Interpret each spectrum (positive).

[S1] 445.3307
81.0700 (68, C6H9+), 95.0856 (29, C7H11+), 99.0806 (81, C6H11O+), 107.0856 (24, C8H11+), 109.1011 (61, C8H13+), 157.1009 (19, C12H13+), 159.1167 (21, C12H15+), 245.1559 (16), 329.2473 (100, C22H33O2+ loss of C6H12O2), 427.3286 (65)
Result: Ion C28H45O4+, likely [M+H]+ of C28H44O4; structure open. Likely class: Steroids and steroid derivatives. Retention 3.9 min.

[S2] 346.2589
60.0449 (100, C2H6NO+), 109.1015 (4, C8H13+), 145.1016 (4, C11H13+), 155.1073 (5, C9H15O2+ loss of C9H21NO3), 160.1331 (6, C8H18NO2+ loss of C10H18O3), 173.1180 (10, C9H17O3+ loss of C9H19NO2), 180.1020 (24, C10H14NO2+ loss of C8H22O3), 283.1701 (6), 329.1732 (4), 346.2585 (14, C18H36NO5+ (precursor))
Result: Best ion formula, uncertain: C18H36NO5+. This scan alone may not settle the call. Retention 3.8 min.

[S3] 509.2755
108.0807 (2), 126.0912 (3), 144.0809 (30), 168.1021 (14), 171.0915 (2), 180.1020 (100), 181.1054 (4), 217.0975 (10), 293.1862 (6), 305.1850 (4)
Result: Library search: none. Formula candidates: C28H37N4O5+ 0.22. Low-mass fragments fit 144.0809 C10H10N+. Retention 3.9 min.

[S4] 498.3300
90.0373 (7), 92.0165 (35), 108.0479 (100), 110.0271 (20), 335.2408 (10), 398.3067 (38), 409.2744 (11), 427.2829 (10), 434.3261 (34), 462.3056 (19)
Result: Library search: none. No formula scored well. Retention 3.9 min.

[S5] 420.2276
55.0547 (2), 83.0858 (8, C6H11+), 126.0915 (8, C7H12NO+), 130.0649 (1), 235.1228 (1), 295.1436 (100, C18H19N2O2+ loss of C7H11NO), 296.1461 (10), 420.2283 (12, C25H30N3O3+ (precursor))
Result: Ion C25H30N3O3+, likely [M+H]+ of C25H29N3O3; structure open. Retention 3.8 min.

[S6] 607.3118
87.9993 (2), 124.0761 (5, C7H10NO+), 180.1020 (100, C10H14NO2+), 181.1056 (3), 257.1642 (17, C16H21N2O+), 301.1552 (11, C17H21N2O3+), 303.1696 (43, C17H23N2O3+), 460.1440 (3)
Result: Best ion formula, uncertain: C33H43N4O7+. Likely class: Tetrapyrroles and derivatives. Retention 3.9 min.

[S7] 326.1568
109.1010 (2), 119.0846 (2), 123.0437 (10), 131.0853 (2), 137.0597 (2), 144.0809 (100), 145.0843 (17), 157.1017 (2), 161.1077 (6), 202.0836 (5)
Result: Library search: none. No formula scored well. Low-mass fragments fit 144.0809 C10H10N+. Retention 3.9 min.

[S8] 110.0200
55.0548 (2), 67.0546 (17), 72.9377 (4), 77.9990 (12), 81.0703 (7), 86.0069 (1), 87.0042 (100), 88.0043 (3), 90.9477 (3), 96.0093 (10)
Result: Likely magnesium adduct ion: MgC2H4N3O+. This scan alone may not settle the call. Retention 3.9 min.

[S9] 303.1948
95.0857 (35, C7H11+), 107.0858 (13, C8H11+ loss of C11H16O3), 124.0759 (24), 138.0919 (34), 164.0715 (26), 180.1017 (80), 239.1798 (14, C18H23+ loss of CH2O2 + H2O), 257.1906 (44, C18H25O+ loss of CH2O2), 285.1855 (14, C19H25O2+ loss of H2O), 303.1961 (100, C19H27O3+ (precursor))
Result: Composition C19H27O3+; not identified further. This scan alone may not settle the call. Retention 3.8 min.

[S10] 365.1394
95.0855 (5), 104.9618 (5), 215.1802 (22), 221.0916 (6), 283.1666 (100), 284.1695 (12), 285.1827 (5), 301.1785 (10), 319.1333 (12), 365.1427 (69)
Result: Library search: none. No formula scored well. Losses from the precursor: CH2O2 to 319.1333. Retention 3.7 min.

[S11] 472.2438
124.0756 (5, C7H10NO+), 166.0860 (1), 168.0656 (6, C8H10NO3+), 180.1020 (100, C10H14NO2+), 181.1054 (5), 303.1700 (24, C17H23N2O3+ loss of C8H11NO3), 304.1729 (2), 347.1604 (28, C18H23N2O5+ loss of C7H11NO), 348.1640 (2), 472.2451 (2, C25H34N3O6+ (precursor))
Result: Composition C25H34N3O6+; not identified further. This scan alone may not settle the call. Retention 3.7 min.

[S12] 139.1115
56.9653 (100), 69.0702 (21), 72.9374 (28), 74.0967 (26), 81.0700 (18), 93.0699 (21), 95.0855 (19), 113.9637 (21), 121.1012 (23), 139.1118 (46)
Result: Composition C9H15O+; not identified further. Some main peaks are unassigned, so the spectrum may be mixed. Retention 3.7 min.

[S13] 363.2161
93.0701 (12, C7H9+), 95.0860 (11, C7H11+), 107.0854 (11, C8H11+), 119.0856 (27, C9H11+), 133.1012 (10, C10H13+), 143.0856 (10, C11H11+), 145.1011 (15, C11H13+), 191.1070 (11, C12H15O2+ loss of C9H16O3), 327.1953 (11, C21H27O3+ loss of 2 H2O), 363.2173 (100, C21H31O5+ (precursor))
Result: [M+H]+ of C21H30O5; best candidate, uncertain: 17,21-dihydroxy-5beta-pregnane-3,11,20-trione, CC12CCC(=O)CC1CCC1C2C(=O)CC2(C)C1CCC2(O)C(=O)CO. Retention 3.9 min.
Structure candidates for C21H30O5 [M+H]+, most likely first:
- 17,21-dihydroxy-5beta-pregnane-3,11,20-trione, CC12CCC(=O)CC1CCC1C2C(=O)CC2(C)C1CCC2(O)C(=O)CO: 0.63
- Hirundigenin, CC12OCC3OC4(O)C5CC=C6CC(O)CCC6(C)C5CCC4(CO1)C32: 0.05
- something else: 0.32

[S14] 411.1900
81.0703 (2), 89.1074 (5, C4H13N2+), 145.0285 (24, C9H5O2+), 147.0442 (39, C9H7O2+ coumaroyl acylium), 177.0547 (100, C10H9O3+ feruloyl acylium), 178.0584 (5), 218.1172 (2), 235.1440 (23, C13H19N2O2+ (piece *NCCCCNC(=O)C=Cc1ccc(O)cc1)), 265.1549 (18, C14H21N2O3+ loss of C9H6O2), 393.2805 (2)
Result: [M+H]+ of C23H26N2O5, probably COc1cc(C=CC(=O)NCCCCNC(=O)C=Cc2ccc(O)cc2)ccc1O. Likely class: Cinnamic acids and derivatives. Retention 3.7 min.
Structure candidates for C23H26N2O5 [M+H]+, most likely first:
- COc1cc(C=CC(=O)NCCCCNC(=O)C=Cc2ccc(O)cc2)ccc1O: 0.72
- Coumaroyl feruloylputrescine, COc1cc(C=CC(=O)N(CCCCN)C(=O)C=Cc2ccc(O)cc2)ccc1O: 0.04
- something else: 0.24

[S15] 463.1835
81.0700 (19, C6H9+), 107.0850 (6, C8H11+), 109.1012 (5, C8H13+), 133.1020 (6, C10H13+), 147.1169 (6, C11H15+), 171.1164 (6, C13H15+), 180.1020 (23, C10H14NO2+), 445.2959 (8), 446.3275 (6), 463.1830 (100, C24H28N2NaO6+ (precursor))
Result: Best ion formula, uncertain: C24H28N2NaO6+. This scan alone may not settle the call. Retention 3.7 min.

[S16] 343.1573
81.0702 (4), 97.1011 (6, C7H13+), 119.0856 (6, C9H11+), 133.1013 (23, C10H13+), 145.1012 (21, C11H13+ loss of C6H14O5S), 149.1328 (4), 159.1168 (14, C12H15+ loss of C5H12O5S), 215.1796 (100, C16H23+ loss of CH4O5S), 216.1833 (10), 297.1523 (8, C16H25O3S+ loss of CH2O2)
Result: Ion C17H27O5S+, likely [M+H]+ of C17H26O5S; structure open. Another ion of the same compound would help confirm this. Retention 3.6 min.

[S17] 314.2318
95.0856 (46, C7H11+), 147.0809 (54, C10H11O+ loss of C7H21NO3), 159.1171 (38, C12H15+ loss of C5H17NO4), 211.1118 (63), 215.1801 (76, C16H23+ loss of CH9NO4), 261.1841 (82, C17H25O2+ loss of 2 H2O + NH3), 267.1742 (71), 268.1779 (93), 269.1899 (100), 279.1956 (42, C17H27O3+ loss of H2O + NH3)
Result: Ion C17H32NO4+, likely [M+NH4]+ of C17H28O4; structure open. This scan alone may not settle the call. Retention 3.8 min.

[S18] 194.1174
58.0657 (18, C3H8N+ loss of C8H8O2), 71.9522 (15), 111.9684 (12), 112.9787 (7), 129.9791 (5), 130.9891 (8), 135.0441 (66, C8H7O2+ loss of C3H9N), 147.1169 (10), 148.9769 (2), 194.1177 (100, C11H16NO2+ (precursor))
Result: Ion C11H16NO2+, likely [M]+ of C11H16NO2; structure open. Retention 3.7 min.
Structure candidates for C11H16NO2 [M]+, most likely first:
- (4-carboxyphenyl)methyl-trimethylazanium, C[N+](C)(C)Cc1ccc(C(=O)O)cc1: 0.48
- (3-carboxyphenyl)methyl-trimethylazanium, C[N+](C)(C)Cc1cccc(C(=O)O)c1: 0.03
- something else: 0.49

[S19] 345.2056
83.0857 (94, C6H11+), 126.0913 (99), 145.1011 (65, C11H13+), 152.0708 (81), 166.0867 (94), 178.0856 (87), 299.2010 (79, C20H27O2+ loss of CH2O2), 309.1835 (100), 325.1383 (76), 327.1948 (93, C21H27O3+ loss of H2O)
Result: Composition C21H29O4+; not identified further. Retention 3.9 min.

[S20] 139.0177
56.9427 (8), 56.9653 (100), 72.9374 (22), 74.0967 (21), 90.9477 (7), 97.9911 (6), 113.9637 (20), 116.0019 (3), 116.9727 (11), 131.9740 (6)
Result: Likely inorganic or metal-containing ion. Retention 3.8 min.

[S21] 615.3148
146.0579 (16, C7H9NNaO+), 148.0732 (22, C7H11NNaO+), 190.0838 (37, C9H13NNaO2+), 202.0840 (100, C10H13NNaO2+), 313.1526 (21, C16H22N2NaO3+), 325.1518 (20), 366.1544 (18), 490.2317 (17, C26H33N3NaO5+ loss of C7H11NO), 492.2433 (14, C32H32N2O3+•), 615.3164 (36, C33H44N4NaO6+ (precursor))
Result: [M+Na]+ of C33H44N4O6; best candidate, uncertain: Urobilinogen, CCC1=C(C)C(Cc2[nH]c(Cc3[nH]c(CC4NC(=O)C(C)=C4CC)c(C)c3CCC(=O)O)c(CCC(=O)O)c2C)NC1=O. Likely class: Tetrapyrroles and derivatives. Retention 3.8 min.
Structure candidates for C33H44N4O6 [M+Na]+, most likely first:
- Urobilinogen, CCC1=C(C)C(Cc2[nH]c(Cc3[nH]c(CC4NC(=O)C(C)=C4CC)c(C)c3CCC(=O)O)c(CCC(=O)O)c2C)NC1=O: 0.62
- CCC1=C(C)C(Cc2[nH]c(Cc3[nH]c(CC4NC(=O)C(CC)=C4C)c(C)c3CCC(=O)O)c(CCC(=O)O)c2C)NC1=O: 0.04
- something else: 0.34

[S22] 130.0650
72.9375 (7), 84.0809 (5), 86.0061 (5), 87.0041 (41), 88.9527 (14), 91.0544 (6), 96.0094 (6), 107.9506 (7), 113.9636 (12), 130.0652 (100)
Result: Best ion formula, uncertain: C9H8N+. Another ion of the same compound would help confirm this. Retention 3.8 min.

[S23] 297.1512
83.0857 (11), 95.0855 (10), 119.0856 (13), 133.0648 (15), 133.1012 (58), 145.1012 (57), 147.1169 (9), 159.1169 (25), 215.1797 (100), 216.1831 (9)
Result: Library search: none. Formula candidates: C16H25O3S+ 0.50. Assuming C16H25O3S+: main product ions: 215.1797 C16H23+, 159.1169 C12H15+, 147.1169 C11H15+, 145.1012 C11H13+, 133.1012 C10H13+, 133.0648 C9H9O+, 119.0856 C9H11+, 95.0855 C7H11+, 83.0857 C6H11+. Retention 3.6 min.

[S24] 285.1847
95.0856 (19, C7H11+ loss of C12H14O2), 131.0852 (11, C10H11+ loss of C9H14O2), 197.1330 (11, C15H17+ loss of C4H8O2), 211.1230 (18), 212.1305 (29), 225.1387 (11), 239.1793 (27, C18H23+ loss of CH2O2), 267.1756 (17, C19H23O+ loss of H2O), 269.1273 (10), 285.1856 (100, C19H25O2+ (precursor))
Result: Best ion formula, uncertain: C19H25O2+. Possibly formed in the source. Retention 3.9 min.

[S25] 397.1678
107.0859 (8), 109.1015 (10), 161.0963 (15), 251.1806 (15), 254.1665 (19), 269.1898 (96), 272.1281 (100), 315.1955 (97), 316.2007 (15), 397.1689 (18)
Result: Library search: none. No formula scored well. Low-mass fragments fit 109.1015 C8H13+, 107.0859 C8H11+. Retention 3.9 min.

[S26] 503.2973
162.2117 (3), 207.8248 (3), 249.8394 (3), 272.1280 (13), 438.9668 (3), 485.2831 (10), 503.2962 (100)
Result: Best ion formula, uncertain: C27H44NaO7+. Retention 3.7 min.

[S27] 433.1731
83.0857 (4, C6H11+), 93.0700 (3, C7H9+), 95.0856 (2, C7H11+), 105.0701 (2, C8H9+), 107.0858 (2, C8H11+), 109.1015 (2, C8H13+), 309.1595 (23, C19H21N2O2+ loss of C4H5NaO3), 414.3059 (2), 415.2360 (2), 433.1728 (100, C23H26N2NaO5+ (precursor))
Result: Best ion formula, uncertain: C23H26N2NaO5+. Retention 3.7 min.

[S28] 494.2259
82.9801 (5), 93.1061 (5), 124.0427 (12), 202.0837 (100, C10H13NNaO2+), 325.1512 (10, C17H22N2NaO3+ loss of C8H11NO3), 494.2261 (55, C25H33N3NaO6+ (precursor))
Result: Best ion formula, uncertain: C25H33N3NaO6+. Retention 3.8 min.

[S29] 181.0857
56.9653 (5), 116.9719 (9), 120.0807 (5), 121.0896 (3), 135.0804 (100, C9H11O+ loss of CH2O2), 136.0840 (4), 138.0913 (5), 139.9883 (3), 140.0681 (4), 181.0859 (24, C10H13O3+ (precursor))
Result: Ion C10H13O3+, likely [M+H]+ of C10H12O3; structure open. Retention 3.8 min.

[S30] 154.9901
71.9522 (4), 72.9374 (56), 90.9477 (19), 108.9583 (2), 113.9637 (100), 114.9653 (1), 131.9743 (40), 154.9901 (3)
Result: Likely inorganic or metal-containing ion. Retention 3.8 min.

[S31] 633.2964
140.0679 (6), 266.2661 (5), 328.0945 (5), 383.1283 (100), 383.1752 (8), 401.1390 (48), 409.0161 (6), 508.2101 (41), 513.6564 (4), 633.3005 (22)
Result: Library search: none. Formula candidates: C39H41N2O6+ 0.08. Retention 3.9 min.

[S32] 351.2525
95.0856 (37, C7H11+), 107.0856 (37, C8H11+), 147.1169 (41, C11H15+), 257.1899 (52, C18H25O+ loss of C3H10O3), 269.1901 (69, C19H25O+ loss of C2H10O3), 297.2210 (44, C21H29O+ loss of 3 H2O), 303.1951 (100, C19H27O3+ loss of C2H8O), 315.1957 (38), 315.2322 (50, C21H31O2+ loss of 2 H2O), 333.2058 (64)
Result: Best ion formula, uncertain: C21H35O4+. Retention 4.0 min.
Structure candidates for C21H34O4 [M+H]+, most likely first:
- 3alpha,20alpha,21-Trihydroxy-5beta-pregnane-11-one, CC12CC(=O)C3C(CCC4CC(O)CCC43C)C1CCC2C(O)CO: 0.13
- Pregnanetriolone, CC(O)C1(O)CCC2C3CCC4CC(O)CCC4(C)C3C(=O)CC21C: 0.06
- something else: 0.81

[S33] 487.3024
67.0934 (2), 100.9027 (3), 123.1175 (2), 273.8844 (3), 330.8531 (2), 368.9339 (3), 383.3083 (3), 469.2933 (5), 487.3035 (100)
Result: Ion C27H44NaO6+, likely [M+Na]+ of C27H44O6; structure open. Retention 3.9 min.

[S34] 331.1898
95.0854 (7, C7H11+), 173.0962 (8, C12H13O+ loss of C8H14O3), 209.1326 (14, C16H17+ loss of C4H10O4), 211.1118 (39, C15H15O+ loss of C5H12O3), 249.1631 (9, C19H21+ loss of CH6O4), 267.1742 (100, C19H23O+ loss of CH2O2 + H2O), 268.1780 (11), 285.1846 (43, C19H25O2+ loss of CH2O2), 313.1788 (13, C20H25O3+ loss of H2O), 331.1902 (39, C20H27O4+ (precursor))
Result: Tentatively 15-Hydroxy-7-oxodehydroabietic acid, CC(C)(O)c1ccc2c(c1)C(=O)CC1C(C)(C(=O)O)CCCC21C or a related isomer (C20H26O4, [M+H]+). Likely class: Prenol lipids. Retention 3.8 min.
Structure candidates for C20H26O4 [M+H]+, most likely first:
- 15-Hydroxy-7-oxodehydroabietic acid, CC(C)(O)c1ccc2c(c1)C(=O)CC1C(C)(C(=O)O)CCCC21C: 0.24
- C=C(CO)c1ccc2c(c1)C(O)CC1C(C)(C(=O)O)CCCC21C: 0.12
- something else: 0.64

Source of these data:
Organism or sample type: Rattus norvegicus
Acquired on: Q Exactive
Preparation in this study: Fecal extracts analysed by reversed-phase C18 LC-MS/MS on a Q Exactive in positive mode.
Run details: material: feces; treatment: control diet; setting: chronic disruption of rhythms
Dataset: ONR Primary - Rat - fecal
